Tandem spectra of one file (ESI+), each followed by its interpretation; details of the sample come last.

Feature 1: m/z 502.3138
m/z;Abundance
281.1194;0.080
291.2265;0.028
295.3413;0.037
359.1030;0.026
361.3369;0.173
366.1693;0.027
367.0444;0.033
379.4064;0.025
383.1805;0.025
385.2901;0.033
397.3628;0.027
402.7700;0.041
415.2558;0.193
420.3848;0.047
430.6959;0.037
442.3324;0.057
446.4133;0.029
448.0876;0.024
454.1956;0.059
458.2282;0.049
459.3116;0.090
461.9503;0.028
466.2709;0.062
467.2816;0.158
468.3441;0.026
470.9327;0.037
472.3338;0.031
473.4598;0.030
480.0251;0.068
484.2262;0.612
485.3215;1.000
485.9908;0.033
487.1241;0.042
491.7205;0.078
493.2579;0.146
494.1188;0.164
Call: Tentative composition C29H44NO6+. This scan alone may not settle the call. Some main peaks are unassigned, so the spectrum may be mixed. Eluted at 272 s.

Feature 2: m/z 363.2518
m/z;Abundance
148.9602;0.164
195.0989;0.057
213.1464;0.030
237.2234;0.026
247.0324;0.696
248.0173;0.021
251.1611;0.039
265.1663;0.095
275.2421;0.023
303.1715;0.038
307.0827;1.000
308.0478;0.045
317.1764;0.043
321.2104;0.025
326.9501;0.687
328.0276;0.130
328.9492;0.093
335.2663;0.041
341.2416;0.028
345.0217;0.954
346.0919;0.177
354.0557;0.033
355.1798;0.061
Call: Tentative composition C22H35O4+. This scan alone may not settle the call. Some main peaks are unassigned, so the spectrum may be mixed. Eluted at 297 s.

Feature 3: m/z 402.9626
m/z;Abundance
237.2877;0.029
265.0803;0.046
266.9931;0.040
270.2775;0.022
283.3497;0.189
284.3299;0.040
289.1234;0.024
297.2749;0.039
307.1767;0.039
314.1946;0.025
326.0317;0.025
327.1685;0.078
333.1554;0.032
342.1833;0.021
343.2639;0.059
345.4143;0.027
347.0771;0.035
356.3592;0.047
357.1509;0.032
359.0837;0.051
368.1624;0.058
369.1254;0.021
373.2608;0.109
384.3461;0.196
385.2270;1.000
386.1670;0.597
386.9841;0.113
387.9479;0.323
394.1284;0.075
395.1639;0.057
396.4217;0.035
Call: Reads as inorganic or metal-containing ion. This scan alone may not settle the call. Eluted at 258 s.

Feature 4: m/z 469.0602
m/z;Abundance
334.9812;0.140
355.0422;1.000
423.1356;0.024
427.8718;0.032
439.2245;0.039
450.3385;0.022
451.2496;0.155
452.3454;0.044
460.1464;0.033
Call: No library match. Ranked ion formulas (unconfirmed): C19H17O14+ (score 0.23, explains 35%); C20H21O9S2+ (score 0.13, explains 35%). Eluted at 308 s.

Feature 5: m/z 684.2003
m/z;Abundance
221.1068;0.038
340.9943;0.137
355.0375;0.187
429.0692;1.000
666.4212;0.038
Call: Reads as siloxane background ion. This scan alone may not settle the call. Eluted at 294 s.

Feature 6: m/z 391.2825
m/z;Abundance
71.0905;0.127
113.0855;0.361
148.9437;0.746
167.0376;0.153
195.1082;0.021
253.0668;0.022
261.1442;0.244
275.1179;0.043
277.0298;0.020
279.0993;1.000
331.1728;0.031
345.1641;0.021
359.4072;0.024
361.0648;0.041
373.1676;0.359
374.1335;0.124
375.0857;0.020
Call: Tentative composition C24H39O4+. This scan alone may not settle the call. Some main peaks are unassigned, so the spectrum may be mixed. Eluted at 268 s.

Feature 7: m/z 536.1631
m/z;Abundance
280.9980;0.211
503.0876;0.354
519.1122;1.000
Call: Reads as siloxane background ion. This scan alone may not settle the call. Eluted at 263 s.

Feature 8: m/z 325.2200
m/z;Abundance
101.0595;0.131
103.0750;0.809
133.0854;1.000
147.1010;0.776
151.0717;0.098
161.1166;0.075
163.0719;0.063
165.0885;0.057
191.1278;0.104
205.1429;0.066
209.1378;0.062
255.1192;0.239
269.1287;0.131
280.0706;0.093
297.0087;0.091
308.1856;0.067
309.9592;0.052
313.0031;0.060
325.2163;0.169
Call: Ion C15H33O7+, likely [M+H]+ of C15H32O7; structure open. Likely class: Organooxygen compounds. Eluted at 281 s.
Peaks: 209.1378: C9H21O5+ | 205.1429: C10H21O4+ | 191.1278: C9H19O4+ | 161.1166: C8H17O3+ | 147.1010: C7H15O3+ | 133.0854: C6H13O3+ | 103.0750: C5H11O2+ | 101.0595: C5H9O2+
Candidates for C15H32O7 [M+H]+, with the chance of each: CCOCCOCCOCCOCCOCCOCCOC, p=27% | COCCOCCOCCCOCCOCCOCCOC (in silico), p=5% | something else, p=68%

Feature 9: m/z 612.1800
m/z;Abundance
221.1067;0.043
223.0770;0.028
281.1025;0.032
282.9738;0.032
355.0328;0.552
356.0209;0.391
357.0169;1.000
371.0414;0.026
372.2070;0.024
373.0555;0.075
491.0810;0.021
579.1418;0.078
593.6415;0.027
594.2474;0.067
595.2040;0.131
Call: Reads as siloxane background ion. This scan alone may not settle the call. Eluted at 306 s.

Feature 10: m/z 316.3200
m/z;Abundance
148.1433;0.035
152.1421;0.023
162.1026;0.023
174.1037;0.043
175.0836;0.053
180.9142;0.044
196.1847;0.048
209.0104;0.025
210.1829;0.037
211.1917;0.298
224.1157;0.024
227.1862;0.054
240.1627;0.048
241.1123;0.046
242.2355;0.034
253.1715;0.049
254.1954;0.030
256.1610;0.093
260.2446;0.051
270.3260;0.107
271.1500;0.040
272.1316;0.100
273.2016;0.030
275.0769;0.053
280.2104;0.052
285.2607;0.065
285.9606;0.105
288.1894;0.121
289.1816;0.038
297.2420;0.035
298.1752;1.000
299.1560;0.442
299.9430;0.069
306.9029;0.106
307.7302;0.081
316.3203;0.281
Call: Tentative composition C19H42NO2+. This scan alone may not settle the call. Some main peaks are unassigned, so the spectrum may be mixed. Eluted at 287 s.

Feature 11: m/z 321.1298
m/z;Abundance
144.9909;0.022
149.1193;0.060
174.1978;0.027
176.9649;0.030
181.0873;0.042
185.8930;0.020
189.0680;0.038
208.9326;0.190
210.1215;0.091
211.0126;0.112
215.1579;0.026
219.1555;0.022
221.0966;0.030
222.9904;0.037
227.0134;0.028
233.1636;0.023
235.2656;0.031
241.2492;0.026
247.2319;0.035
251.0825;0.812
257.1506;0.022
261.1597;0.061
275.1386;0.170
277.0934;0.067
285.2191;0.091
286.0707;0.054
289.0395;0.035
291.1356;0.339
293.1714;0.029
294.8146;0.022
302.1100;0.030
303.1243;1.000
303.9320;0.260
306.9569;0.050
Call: Tentative composition C15H22NaO6+. This scan alone may not settle the call. Some main peaks are unassigned, so the spectrum may be mixed. Eluted at 305 s.

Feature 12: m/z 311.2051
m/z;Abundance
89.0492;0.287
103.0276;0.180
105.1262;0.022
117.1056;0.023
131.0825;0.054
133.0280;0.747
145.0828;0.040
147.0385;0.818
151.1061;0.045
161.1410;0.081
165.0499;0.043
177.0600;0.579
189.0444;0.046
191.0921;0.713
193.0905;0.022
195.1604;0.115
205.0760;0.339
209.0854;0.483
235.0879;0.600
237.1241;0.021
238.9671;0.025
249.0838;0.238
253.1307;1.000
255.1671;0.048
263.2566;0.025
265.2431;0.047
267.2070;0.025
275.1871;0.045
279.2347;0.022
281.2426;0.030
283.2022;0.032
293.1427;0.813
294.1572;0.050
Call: Tentative composition C14H31O7+. This scan alone may not settle the call. Some main peaks are unassigned, so the spectrum may be mixed. Eluted at 264 s.

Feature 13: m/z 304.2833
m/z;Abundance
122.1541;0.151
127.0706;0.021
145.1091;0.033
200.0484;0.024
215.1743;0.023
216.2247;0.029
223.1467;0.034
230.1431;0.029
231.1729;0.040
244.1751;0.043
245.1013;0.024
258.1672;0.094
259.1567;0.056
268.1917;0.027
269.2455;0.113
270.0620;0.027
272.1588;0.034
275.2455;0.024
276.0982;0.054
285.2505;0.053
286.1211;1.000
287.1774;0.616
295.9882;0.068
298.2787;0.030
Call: Composition C17H38NO3+; not identified further. This scan alone may not settle the call. Some main peaks are unassigned, so the spectrum may be mixed. Eluted at 275 s.

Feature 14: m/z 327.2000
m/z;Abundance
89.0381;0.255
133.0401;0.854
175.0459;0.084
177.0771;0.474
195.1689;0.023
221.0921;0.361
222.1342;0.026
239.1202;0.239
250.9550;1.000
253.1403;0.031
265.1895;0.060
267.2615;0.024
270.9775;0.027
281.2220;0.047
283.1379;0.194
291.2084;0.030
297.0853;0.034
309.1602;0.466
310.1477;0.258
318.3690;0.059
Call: Composition C14H31O8+; not identified further. This scan alone may not settle the call. Some main peaks are unassigned, so the spectrum may be mixed. Eluted at 288 s.

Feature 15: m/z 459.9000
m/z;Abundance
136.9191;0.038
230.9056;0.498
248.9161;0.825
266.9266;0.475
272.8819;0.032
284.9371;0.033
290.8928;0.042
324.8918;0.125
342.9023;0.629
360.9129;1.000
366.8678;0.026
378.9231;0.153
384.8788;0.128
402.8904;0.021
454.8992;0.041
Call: Reads as inorganic or metal-containing ion. Eluted at 312 s.

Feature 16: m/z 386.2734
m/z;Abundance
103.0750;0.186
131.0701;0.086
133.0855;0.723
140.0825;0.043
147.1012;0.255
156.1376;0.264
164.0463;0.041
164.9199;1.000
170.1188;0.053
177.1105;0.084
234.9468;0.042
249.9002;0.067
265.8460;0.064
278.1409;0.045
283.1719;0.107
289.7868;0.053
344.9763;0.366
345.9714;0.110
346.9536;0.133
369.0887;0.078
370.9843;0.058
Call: Tentative composition C17H40NO8+. Eluted at 283 s.

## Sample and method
Organism or sample type: Homo sapiens
Mass spectrometer: LTQ Orbitrap Velos
Preparation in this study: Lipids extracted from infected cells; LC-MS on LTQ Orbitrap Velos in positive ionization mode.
This injection: treatment: mock infection; dose: MOI 5; material: cells; method: lipidomics, positive ionization, LTQ Orbitrap Velos; strain: 2B4; time: 24 h post-infection
Data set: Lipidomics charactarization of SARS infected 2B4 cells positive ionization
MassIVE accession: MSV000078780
